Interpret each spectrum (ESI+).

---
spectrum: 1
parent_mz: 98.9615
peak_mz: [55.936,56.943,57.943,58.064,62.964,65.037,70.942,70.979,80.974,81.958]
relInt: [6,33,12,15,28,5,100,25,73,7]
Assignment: Reads as inorganic or metal-containing ion. Confidence 0.80.

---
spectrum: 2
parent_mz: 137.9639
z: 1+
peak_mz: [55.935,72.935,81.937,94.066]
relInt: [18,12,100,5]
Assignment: Reads as inorganic or metal-containing ion. Confidence 0.80.

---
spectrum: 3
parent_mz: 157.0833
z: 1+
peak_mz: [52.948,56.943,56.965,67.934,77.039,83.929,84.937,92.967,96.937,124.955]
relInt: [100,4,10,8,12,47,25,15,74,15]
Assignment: Reads as inorganic or metal-containing ion. Confidence 0.80.

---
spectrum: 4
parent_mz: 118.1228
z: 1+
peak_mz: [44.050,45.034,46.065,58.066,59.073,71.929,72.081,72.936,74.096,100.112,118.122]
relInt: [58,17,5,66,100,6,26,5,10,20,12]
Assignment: [M+H]+ of C6H15NO, probably N,N-Diethylethanolamine, CCN(CC)CCO. Class: Organonitrogen compounds. Confidence 0.80.
Peak assignments: 45.034 C2H5O+ loss of C4H11N; 46.065 C2H8N+ loss of C4H8O; 58.066 C3H8N+ loss of C3H8O; 72.081 C4H10N+ loss of C2H6O; 74.096 C4H12N+ loss of C2H4O; 100.112 C6H14N+ loss of H2O; 118.122 C6H16NO+ precursor
Ranked candidates for C6H15NO [M+H]+: N,N-Diethylethanolamine, CCN(CC)CCO, p=0.80; something else, p=0.20

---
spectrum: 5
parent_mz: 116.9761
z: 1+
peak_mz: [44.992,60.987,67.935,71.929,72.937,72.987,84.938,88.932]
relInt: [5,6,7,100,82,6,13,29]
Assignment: Reads as inorganic or metal-containing ion. Confidence 0.80.

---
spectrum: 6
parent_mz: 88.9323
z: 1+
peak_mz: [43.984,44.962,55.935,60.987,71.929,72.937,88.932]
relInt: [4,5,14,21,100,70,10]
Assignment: Reads as inorganic or metal-containing ion. Confidence 0.80.

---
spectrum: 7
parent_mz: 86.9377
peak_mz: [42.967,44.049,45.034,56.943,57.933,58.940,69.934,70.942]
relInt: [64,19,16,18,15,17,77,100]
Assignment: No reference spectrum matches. No formula scored well.

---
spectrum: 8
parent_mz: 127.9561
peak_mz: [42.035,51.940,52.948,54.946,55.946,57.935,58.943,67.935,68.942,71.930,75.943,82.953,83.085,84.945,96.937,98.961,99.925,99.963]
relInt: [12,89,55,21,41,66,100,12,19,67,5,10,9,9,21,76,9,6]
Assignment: Reads as inorganic or metal-containing ion. Confidence 0.80.

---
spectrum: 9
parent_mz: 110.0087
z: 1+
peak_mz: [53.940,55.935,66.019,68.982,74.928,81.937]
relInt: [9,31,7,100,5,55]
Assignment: Reads as inorganic or metal-containing ion. Confidence 0.80.

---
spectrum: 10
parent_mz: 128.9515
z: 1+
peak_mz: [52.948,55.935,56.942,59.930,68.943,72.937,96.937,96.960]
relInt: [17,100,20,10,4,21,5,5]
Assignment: Reads as inorganic or metal-containing ion. Confidence 0.80.

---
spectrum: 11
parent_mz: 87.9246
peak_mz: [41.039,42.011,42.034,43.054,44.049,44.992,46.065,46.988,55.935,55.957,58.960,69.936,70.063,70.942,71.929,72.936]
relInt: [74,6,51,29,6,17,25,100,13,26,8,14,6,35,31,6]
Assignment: Reads as inorganic or metal-containing ion. Confidence 0.80.

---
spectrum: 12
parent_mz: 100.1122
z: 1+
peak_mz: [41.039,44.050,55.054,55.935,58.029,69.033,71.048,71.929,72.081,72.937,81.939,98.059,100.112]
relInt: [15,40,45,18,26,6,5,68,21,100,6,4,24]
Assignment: C6H14N+; most likely C6H13N as [M+H]+. No structure assigned. Much of the strong signal is not assigned to this ion.

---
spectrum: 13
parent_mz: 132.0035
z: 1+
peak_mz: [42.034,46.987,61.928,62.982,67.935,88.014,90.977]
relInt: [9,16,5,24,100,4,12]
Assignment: Reads as inorganic or metal-containing ion. Confidence 0.80.

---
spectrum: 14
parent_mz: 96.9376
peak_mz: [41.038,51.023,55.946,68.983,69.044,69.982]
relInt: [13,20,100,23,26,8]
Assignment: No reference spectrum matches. No formula scored well.

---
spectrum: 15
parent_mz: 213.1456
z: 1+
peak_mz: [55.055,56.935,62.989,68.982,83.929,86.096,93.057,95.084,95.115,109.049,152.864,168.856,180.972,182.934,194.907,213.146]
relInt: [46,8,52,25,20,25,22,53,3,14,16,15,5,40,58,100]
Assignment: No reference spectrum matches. No formula scored well. By mass alone: 109.049 C3H9O4+.

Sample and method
Organism or sample type: Homo sapiens
Mass spectrometer: 6545 Q-TOF LC/MS
Data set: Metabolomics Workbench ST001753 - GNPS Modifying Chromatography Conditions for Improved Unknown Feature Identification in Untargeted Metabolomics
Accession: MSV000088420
